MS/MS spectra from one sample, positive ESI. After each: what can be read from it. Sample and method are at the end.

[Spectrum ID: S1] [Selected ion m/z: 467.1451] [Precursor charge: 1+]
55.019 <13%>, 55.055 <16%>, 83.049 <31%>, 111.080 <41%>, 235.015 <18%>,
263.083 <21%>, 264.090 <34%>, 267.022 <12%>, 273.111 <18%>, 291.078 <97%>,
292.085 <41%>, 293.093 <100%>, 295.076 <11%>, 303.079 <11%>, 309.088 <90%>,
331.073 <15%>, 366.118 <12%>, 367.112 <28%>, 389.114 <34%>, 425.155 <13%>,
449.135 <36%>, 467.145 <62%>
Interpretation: Ion C23H28ClO8+, likely [M+H]+ of C23H27ClO8; structure open. This scan alone may not settle the call. Retention time: 356 s.

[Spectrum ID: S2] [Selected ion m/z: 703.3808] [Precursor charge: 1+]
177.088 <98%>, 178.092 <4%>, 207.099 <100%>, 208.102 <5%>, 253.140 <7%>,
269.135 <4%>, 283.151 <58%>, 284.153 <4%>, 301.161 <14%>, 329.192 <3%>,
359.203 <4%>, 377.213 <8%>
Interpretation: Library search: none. Ranked ion formulas (unconfirmed): C40H56NaO9+ (score 0.57, explains 92%). If right, neutral C40H56O9, [M+Na]+. Retention time: 351 s.

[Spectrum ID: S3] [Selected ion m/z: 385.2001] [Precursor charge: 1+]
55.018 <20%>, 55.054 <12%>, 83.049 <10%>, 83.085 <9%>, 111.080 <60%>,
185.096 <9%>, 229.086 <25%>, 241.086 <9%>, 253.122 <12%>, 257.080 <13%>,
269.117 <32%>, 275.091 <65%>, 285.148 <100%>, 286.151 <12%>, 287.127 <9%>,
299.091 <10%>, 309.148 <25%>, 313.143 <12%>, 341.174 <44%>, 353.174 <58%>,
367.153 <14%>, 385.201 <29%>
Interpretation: Ion C23H29O5+, likely [M+H]+ of C23H28O5; structure open. Retention time: 355 s.

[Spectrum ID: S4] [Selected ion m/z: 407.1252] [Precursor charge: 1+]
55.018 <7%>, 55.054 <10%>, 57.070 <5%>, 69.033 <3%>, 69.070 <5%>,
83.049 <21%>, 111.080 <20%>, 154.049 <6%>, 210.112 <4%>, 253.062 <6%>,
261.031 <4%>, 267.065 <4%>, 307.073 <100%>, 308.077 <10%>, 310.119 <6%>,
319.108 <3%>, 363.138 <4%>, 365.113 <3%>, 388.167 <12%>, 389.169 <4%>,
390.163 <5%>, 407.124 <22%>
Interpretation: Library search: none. Formula: undetermined. Low-mass fragments fit 154.049 C7H8NO3+, 111.080 C7H11O+, 83.049 C5H7O+, 69.070 C5H9+, 57.070 C4H9+, 55.054 C4H7+, 55.018 C3H3O+. Retention time: 358 s.

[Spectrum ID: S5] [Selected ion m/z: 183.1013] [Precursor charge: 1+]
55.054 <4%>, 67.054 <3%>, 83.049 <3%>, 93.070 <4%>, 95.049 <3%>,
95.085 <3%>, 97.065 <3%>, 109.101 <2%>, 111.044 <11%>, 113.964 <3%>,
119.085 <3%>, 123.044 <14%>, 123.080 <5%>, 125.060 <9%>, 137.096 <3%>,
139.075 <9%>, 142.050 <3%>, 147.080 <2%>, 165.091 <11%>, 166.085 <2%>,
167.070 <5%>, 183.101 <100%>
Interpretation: Ion C10H15O3+, likely [M+H]+ of C10H14O3; structure open. Retention time: 353 s.

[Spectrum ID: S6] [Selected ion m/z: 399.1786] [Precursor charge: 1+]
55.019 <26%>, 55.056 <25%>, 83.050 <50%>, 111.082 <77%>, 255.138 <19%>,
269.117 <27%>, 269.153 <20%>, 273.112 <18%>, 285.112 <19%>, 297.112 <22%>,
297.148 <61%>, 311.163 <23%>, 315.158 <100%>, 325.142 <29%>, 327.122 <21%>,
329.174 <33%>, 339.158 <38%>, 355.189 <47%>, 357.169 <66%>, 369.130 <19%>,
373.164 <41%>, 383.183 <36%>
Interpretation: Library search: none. Formula: undetermined. Neutral losses: C2H2O to 357.169, CO2 to 355.189, C2H4O2 to 339.158. Retention time: 354 s.

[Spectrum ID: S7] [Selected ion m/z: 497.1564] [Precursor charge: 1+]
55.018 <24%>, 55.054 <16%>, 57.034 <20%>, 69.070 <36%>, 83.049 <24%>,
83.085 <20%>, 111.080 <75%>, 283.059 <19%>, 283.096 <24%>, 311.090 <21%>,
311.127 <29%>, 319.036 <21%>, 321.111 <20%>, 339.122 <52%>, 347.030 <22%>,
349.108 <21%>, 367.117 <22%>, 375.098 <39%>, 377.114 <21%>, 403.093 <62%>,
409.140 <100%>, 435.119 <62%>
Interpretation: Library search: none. Ranked ion formulas (unconfirmed): C28H26NaO7+ (score 0.12, explains 96%). Low-mass fragments fit 111.080 C7H11O+, 83.085 C6H11+, 83.049 C5H7O+, 69.070 C5H9+, 57.034 C3H5O+, 55.054 C4H7+, 55.018 C3H3O+. Retention time: 351 s.

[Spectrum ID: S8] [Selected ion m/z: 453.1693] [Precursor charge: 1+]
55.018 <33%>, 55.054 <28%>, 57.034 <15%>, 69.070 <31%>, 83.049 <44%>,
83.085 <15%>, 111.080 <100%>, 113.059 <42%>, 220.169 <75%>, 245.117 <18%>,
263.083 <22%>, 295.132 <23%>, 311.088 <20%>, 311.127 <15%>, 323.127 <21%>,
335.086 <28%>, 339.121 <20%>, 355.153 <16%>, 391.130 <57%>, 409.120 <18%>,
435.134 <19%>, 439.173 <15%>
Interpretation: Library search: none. Ranked ion formulas (unconfirmed): C21H29N2O7S+ (score 0.14, explains 92%). Low-mass fragments fit 113.059 C6H9O2+, 111.080 C7H11O+, 83.085 C6H11+, 83.049 C5H7O+, 69.070 C5H9+, 57.034 C3H5O+, 55.054 C4H7+, 55.018 C3H3O+. Retention time: 358 s.

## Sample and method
Sample origin: Alternaria
Acquired on: Q Exactive
Extract: ethyl acetate
Time: 3 weeks
Material: fungal culture extract
Method: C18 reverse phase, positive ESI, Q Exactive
Title: Chemical and Genetic Fungal Diversity
Keywords: LCMS, ALTERNARIA
